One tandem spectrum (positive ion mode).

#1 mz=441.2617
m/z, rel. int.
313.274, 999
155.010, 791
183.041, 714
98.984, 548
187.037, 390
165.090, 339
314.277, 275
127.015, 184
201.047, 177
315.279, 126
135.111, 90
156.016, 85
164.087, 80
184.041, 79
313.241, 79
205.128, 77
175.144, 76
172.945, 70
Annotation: Best ion formula, uncertain: C20H42O8P+. Class: Glycerophospholipids. (p = 0.80). RT 533 s.
Peak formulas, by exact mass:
  313.274: C19H37O3+
  187.037: C4H12O6P+
  183.041: C5H12O5P+
  155.010: C3H8O5P+
  127.015: C2H8O4P+
  98.984: H4O4P+
Chance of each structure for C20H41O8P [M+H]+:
  39% CCCCCCCCCCCCCC(=O)OCC(O)COP(=O)(O)OCC(C)O
  22% CCCCCCCCCCCCCCCC(=O)OC(COCO)COP(=O)(O)O
  39% something else

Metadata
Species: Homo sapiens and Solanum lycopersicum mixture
Acquired on: maXis
Study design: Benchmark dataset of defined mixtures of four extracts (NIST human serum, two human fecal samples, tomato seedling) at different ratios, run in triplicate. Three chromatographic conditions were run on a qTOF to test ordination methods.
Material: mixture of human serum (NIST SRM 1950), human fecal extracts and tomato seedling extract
Serum percent: 0
Extract: 70/30 methanol/water, SPE Oasis HLB
Study: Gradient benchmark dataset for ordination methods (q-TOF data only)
